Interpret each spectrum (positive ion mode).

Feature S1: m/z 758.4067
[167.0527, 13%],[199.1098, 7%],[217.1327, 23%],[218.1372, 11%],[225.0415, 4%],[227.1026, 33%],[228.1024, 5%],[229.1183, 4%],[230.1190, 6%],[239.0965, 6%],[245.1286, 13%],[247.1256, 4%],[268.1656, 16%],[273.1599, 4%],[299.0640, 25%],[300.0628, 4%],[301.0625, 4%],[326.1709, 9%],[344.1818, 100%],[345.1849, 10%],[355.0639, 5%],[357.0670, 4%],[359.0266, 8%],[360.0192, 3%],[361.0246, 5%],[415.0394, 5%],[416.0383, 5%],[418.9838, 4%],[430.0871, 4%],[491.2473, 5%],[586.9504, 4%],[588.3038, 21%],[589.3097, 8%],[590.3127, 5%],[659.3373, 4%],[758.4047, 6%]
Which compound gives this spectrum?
Best ion formula, uncertain: C37H56N7O10+. Estimated probability 0.72. Retention 207 s.
Annotated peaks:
217.1327 C13H17N2O+
228.1024 C14H14NO2+
245.1286 C14H17N2O2+
268.1656 C13H22N3O3+
430.0871 C19H16N3O9+
659.3373 C32H47N6O9+ loss of C5H9NO
758.4047 precursor

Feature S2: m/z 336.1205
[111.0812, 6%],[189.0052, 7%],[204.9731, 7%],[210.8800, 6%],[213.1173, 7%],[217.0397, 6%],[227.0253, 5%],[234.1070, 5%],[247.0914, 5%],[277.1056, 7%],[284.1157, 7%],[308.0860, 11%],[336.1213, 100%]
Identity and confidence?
Composition C18H19NNaO4+; not identified further. This ion alone may not settle the call. Retention 311 s.

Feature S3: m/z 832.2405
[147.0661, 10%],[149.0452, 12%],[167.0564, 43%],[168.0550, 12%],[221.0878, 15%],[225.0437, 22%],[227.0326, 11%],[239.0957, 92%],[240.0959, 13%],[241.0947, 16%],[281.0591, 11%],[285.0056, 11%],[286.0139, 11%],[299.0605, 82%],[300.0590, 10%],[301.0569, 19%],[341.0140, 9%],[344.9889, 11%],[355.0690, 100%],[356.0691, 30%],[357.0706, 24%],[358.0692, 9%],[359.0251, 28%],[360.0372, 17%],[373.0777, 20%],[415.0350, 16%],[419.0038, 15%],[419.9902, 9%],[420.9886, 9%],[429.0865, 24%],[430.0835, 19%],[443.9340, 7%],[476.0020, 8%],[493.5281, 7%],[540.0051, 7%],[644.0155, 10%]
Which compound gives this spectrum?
Reads as siloxane background ion. Estimated probability 0.95. Retention 66 s.

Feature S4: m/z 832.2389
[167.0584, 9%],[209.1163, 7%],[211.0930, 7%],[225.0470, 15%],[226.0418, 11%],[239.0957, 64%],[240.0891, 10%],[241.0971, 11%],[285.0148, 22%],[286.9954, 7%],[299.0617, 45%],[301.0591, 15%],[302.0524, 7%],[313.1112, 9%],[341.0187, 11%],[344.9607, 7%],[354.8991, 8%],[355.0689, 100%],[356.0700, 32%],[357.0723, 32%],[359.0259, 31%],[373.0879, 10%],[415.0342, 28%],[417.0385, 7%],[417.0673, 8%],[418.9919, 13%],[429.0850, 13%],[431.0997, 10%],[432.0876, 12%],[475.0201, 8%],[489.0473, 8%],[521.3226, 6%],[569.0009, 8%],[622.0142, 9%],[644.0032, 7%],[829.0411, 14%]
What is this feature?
Reads as siloxane background ion. A better scan would help confirm this. Estimated probability 0.93. Retention 166 s.

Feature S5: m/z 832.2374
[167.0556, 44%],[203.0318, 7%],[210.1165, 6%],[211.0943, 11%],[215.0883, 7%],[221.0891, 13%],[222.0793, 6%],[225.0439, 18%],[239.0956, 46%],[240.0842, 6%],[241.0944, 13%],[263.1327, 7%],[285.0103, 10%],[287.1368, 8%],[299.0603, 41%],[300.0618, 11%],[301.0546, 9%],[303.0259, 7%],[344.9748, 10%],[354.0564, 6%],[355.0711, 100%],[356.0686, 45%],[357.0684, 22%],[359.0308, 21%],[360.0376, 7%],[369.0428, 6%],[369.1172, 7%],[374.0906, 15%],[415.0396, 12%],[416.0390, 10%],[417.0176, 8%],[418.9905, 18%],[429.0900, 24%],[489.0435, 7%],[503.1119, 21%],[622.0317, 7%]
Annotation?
Reads as siloxane background ion. A better scan would help confirm this. Estimated probability 0.93. Retention 197 s.

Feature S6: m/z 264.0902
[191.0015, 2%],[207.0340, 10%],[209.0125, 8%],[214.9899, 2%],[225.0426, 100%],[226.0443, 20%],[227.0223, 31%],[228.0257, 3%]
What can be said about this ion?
Reads as siloxane background ion. Estimated probability 0.95. Retention 306 s.

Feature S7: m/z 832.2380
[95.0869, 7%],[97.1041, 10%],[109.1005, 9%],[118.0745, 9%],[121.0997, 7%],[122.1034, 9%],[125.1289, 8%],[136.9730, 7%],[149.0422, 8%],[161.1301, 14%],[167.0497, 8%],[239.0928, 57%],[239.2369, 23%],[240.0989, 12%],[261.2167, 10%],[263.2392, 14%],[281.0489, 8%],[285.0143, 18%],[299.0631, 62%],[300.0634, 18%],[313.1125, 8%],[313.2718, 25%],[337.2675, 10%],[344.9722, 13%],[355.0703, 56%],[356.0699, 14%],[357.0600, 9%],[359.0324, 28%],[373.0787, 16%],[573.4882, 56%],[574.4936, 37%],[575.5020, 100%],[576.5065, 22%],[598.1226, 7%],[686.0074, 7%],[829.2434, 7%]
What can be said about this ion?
Reads as siloxane background ion. A better scan would help confirm this. Estimated probability 0.93. Retention 367 s.

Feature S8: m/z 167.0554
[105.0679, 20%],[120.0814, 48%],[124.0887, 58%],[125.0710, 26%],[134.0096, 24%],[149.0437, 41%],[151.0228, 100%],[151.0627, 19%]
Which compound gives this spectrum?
Formula: undetermined. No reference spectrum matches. Retention 186 s.

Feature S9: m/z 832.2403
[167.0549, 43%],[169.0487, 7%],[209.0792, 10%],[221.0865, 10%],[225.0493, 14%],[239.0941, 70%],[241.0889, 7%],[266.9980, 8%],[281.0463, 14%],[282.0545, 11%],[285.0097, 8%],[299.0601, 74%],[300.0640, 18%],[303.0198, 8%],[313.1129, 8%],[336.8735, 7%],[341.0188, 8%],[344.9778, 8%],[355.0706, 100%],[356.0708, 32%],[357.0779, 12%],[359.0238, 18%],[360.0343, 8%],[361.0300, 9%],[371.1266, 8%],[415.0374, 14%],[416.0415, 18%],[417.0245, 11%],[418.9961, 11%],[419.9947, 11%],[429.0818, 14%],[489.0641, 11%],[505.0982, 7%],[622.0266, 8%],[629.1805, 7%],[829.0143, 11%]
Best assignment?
Reads as siloxane background ion. Estimated probability 0.95. Retention 100 s.

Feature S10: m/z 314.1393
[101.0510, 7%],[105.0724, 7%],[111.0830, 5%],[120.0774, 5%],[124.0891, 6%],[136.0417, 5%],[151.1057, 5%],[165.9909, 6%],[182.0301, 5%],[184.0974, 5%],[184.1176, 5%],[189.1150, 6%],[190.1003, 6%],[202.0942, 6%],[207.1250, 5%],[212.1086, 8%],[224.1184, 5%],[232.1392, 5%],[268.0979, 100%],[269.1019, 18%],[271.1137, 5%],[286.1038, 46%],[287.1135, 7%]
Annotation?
Tentatively Coumarin 314, CCOC(=O)c1cc2cc3c4c(c2oc1=O)CCCN4CCC3 (C18H19NO4, [M+H]+). A better scan would help confirm this. Estimated probability 0.66. Retention 311 s.
Annotated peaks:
184.0974 C9H14NO3+ loss of C9H6O
268.0979 C16H14NO3+ loss of C2H6O
Structure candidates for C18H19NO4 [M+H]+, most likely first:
Coumarin 314, CCOC(=O)c1cc2cc3c4c(c2oc1=O)CCCN4CCC3: 0.66
other: 0.34

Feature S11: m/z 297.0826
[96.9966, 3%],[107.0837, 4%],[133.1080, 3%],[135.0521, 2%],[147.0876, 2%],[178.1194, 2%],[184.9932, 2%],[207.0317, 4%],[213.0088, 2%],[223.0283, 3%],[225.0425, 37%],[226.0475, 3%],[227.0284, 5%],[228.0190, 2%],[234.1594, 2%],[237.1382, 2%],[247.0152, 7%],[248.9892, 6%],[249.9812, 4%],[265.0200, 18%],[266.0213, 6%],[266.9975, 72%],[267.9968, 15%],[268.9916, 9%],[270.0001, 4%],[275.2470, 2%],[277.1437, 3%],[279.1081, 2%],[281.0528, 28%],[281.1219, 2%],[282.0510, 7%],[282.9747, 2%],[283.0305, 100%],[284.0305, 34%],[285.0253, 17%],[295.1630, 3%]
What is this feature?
Reads as siloxane background ion. A better scan would help confirm this. Estimated probability 0.93. Retention 342 s.

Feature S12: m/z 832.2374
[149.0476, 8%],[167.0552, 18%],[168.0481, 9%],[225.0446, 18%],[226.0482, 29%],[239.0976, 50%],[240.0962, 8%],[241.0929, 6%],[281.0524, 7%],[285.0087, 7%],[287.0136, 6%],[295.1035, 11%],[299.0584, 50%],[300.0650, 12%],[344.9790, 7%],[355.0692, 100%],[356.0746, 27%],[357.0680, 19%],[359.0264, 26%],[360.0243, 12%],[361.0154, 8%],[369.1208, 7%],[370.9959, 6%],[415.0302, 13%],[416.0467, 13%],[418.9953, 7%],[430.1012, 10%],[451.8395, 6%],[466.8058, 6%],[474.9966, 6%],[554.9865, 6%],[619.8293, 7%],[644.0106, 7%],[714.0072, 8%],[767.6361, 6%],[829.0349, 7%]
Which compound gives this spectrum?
Reads as siloxane background ion. A better scan would help confirm this. Estimated probability 0.93. Retention 132 s.

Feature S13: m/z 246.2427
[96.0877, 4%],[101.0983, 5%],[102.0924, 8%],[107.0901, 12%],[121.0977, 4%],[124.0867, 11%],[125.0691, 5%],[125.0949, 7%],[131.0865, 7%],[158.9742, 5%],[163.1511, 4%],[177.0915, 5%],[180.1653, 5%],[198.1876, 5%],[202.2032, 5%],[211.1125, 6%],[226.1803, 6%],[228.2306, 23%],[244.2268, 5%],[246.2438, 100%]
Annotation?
Best ion formula, uncertain: C14H32NO2+. Retention 256 s.

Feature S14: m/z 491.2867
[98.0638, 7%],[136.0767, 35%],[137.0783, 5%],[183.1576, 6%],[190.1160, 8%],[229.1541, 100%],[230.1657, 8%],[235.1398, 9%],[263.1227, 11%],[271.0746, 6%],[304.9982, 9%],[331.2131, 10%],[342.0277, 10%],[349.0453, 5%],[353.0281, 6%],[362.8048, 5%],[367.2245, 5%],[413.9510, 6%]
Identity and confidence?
Best ion formula, uncertain: C25H39N4O6+. Estimated probability 0.81. Retention 183 s.
Annotated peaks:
229.1541 C11H21N2O3+
230.1657 C14H20N3+
235.1398 C8H19N4O4+
263.1227 C10H19N2O6+
331.2131 C18H27N4O2+ loss of C7H12O4
Structure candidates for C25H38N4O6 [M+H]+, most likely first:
tyrosyl-l-valyl-l-prolyl-l-leucine, CC(C)CC(NC(=O)C1CCCN1C(=O)C(NC(=O)C(N)Cc1ccc(O)cc1)C(C)C)C(=O)O: 0.35
CCC(C)C(NC(=O)C1CCCN1C(=O)C(NC(=O)C(N)Cc1ccc(O)cc1)C(C)C)C(=O)O (in silico): 0.05
other: 0.60

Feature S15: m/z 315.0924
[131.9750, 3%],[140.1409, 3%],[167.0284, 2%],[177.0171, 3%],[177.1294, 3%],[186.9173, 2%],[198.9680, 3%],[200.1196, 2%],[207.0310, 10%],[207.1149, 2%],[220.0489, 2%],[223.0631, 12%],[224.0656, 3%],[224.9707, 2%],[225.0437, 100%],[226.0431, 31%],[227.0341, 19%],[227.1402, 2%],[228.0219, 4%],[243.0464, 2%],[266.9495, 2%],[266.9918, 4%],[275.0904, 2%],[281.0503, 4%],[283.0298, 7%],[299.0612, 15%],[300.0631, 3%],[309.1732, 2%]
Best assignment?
Reads as siloxane background ion. Estimated probability 0.95. Retention 342 s.

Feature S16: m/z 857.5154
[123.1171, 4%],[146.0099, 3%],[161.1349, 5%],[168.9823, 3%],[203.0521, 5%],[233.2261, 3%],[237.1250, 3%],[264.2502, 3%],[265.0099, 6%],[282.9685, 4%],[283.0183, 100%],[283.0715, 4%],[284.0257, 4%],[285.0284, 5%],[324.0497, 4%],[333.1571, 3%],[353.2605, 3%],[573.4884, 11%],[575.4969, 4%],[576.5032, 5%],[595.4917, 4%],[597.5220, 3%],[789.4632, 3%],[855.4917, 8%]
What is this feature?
A weak lead: PI 34:2, C43H79O13P, [M+Na]+. Estimated probability 0.69. Retention 365 s.
Annotated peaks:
123.1171 C9H15+
203.0521 C6H12NaO6+
283.0183 C6H13NaO9P+
573.4884 C37H65O4+

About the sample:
Mass spectrometer: maXis
Run type: blank
Method: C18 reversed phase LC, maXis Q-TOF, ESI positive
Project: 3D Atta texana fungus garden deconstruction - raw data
Tags: Atta texana, Fungus-growing Atta texana
